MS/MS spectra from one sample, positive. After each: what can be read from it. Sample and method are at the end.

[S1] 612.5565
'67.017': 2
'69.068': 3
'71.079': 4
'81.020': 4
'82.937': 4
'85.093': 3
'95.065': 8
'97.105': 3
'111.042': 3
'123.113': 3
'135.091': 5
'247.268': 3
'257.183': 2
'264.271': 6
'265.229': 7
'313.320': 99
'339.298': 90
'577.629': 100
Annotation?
Tentative composition C37H74NO5+. Much of the strong signal is not assigned to this ion. RT = 1841 s

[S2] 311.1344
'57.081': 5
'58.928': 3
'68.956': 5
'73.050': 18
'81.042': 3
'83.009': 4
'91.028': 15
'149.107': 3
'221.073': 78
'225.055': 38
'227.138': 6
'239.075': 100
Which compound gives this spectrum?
Reads as siloxane background ion. This scan alone may not settle the call. Confidence 0.93. RT = 1841 s

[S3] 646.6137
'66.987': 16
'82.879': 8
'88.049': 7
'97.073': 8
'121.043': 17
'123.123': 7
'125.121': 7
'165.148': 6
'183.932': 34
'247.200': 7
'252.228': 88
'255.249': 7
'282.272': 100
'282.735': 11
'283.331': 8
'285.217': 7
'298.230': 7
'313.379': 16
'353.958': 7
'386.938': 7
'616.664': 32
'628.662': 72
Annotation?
Tentative composition C42H80NO3+. Much of the strong signal is not assigned to this ion. RT = 1841 s

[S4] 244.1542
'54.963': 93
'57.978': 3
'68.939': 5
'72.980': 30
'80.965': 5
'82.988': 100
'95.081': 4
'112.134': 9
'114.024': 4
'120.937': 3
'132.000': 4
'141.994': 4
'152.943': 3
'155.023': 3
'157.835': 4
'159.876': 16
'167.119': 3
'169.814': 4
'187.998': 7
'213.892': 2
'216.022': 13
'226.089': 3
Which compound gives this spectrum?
Tentative composition C12H22NO4+. This scan alone may not settle the call. Much of the strong signal is not assigned to this ion. RT = 1841 s

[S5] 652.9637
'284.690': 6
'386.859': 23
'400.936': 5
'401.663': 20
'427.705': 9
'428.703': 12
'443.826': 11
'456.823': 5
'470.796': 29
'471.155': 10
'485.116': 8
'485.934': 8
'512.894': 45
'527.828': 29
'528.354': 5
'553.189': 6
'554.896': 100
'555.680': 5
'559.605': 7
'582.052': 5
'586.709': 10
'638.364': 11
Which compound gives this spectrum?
Reads as inorganic or metal-containing ion. Confidence 0.65. RT = 1841 s

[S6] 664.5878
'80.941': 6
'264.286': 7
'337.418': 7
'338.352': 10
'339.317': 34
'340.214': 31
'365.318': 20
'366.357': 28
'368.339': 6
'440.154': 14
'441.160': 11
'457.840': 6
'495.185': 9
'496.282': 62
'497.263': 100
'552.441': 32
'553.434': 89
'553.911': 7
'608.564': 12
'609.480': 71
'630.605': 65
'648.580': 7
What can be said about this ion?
Tentative composition C41H78NO5+. This scan alone may not settle the call. Much of the strong signal is not assigned to this ion. RT = 1841 s

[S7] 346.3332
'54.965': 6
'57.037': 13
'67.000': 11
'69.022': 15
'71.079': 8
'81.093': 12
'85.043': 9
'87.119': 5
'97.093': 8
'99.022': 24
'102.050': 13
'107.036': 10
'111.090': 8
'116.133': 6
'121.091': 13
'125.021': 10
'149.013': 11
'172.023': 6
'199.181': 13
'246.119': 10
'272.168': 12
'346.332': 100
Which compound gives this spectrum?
Unknown. RT = 1841 s

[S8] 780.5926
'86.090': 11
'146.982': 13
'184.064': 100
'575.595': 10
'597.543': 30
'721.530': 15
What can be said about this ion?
Tentative composition C45H83NO7P+. RT = 1840 s

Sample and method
Organism: Homo sapiens
Instrument: Orbitrap Eclipse
Material: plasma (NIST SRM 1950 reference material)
Method: MS/MS in quadrupole linear ion trap
Title: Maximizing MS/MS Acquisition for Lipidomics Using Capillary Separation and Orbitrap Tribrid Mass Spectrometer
